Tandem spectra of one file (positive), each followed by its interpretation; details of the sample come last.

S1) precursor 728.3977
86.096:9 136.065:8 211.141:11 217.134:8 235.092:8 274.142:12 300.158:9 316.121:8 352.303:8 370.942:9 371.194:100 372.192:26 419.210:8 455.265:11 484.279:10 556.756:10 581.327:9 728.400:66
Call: Fragments with one fitting formula: 86.096 C5H12N+. RT = 3.7 min

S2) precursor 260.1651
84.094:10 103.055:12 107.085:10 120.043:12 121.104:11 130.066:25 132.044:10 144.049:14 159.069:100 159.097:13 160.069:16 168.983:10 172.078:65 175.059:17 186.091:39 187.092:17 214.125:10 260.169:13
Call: C16H22NO2+; most likely C16H21NO2 as [M+H]+. No structure assigned. Class: Quinolines and derivatives. Estimated probability 0.90. RT = 4.8 min.
Ranked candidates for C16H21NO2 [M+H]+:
- 2-(7-hydroxyheptyl)-1H-quinolin-4-one, O=c1cc(CCCCCCCO)[nH]c2ccccc12 0.19
- not listed 0.81
Fragment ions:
- m/z 103.055 C8H7+
- m/z 107.085 C8H11+
- m/z 130.066 C9H8N+
- m/z 132.044 C8H6NO+
- m/z 159.069 C10H9NO+•
- m/z 186.091 C12H12NO+ (C4H10O lost)

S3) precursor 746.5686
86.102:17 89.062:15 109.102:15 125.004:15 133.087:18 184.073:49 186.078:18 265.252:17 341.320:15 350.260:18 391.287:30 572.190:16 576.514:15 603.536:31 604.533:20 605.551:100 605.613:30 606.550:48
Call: Ion formula probably C41H81NO8P+. Estimated probability 0.89. RT = 7.7 min.
Fragment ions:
- m/z 184.073 C5H15NO4P+
- m/z 265.252 C18H33O+
- m/z 341.320 C25H41+
- m/z 603.536 C39H71O4+
- m/z 605.551 C39H73O4+

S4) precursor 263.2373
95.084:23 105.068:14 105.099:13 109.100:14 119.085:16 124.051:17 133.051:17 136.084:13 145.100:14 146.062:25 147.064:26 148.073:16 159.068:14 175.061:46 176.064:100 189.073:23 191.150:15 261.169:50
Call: Fragments with one fitting formula: 119.085 C9H11+. RT = 8.6 min

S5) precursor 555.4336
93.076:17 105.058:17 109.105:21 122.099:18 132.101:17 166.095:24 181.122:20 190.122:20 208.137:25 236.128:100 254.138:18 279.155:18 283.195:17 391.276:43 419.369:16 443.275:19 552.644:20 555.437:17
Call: No confident match or formula. RT = 9.9 min

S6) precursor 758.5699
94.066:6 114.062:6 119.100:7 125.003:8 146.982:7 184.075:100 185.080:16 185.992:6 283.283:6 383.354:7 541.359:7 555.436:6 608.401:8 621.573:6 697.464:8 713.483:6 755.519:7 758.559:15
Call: C42H81NO8P+; most likely C42H80NO8P as [M+H]+. No structure assigned. Estimated probability 0.96. RT = 10.8 min.
Fragment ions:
- m/z 94.066 C6H8N+
- m/z 184.075 C12H10NO+
- m/z 555.436 C29H64O7P+
- m/z 758.559 C42H81NO8P+ (precursor)

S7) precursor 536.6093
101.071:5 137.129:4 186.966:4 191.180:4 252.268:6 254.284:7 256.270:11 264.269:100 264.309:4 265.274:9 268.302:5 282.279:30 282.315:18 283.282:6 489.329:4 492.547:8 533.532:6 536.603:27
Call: Formula candidates: C37H78N+ (41% of fragment height). RT = 13.1 min

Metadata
Organism: Pseudomonas aeruginosa
Mass spectrometer: maXis
Treatment: no bicarbonate (control)
Strain: PACF08
Title: Bicarbonate and Pseudomonas 3D
Keywords: 3D Microbial culture
MassIVE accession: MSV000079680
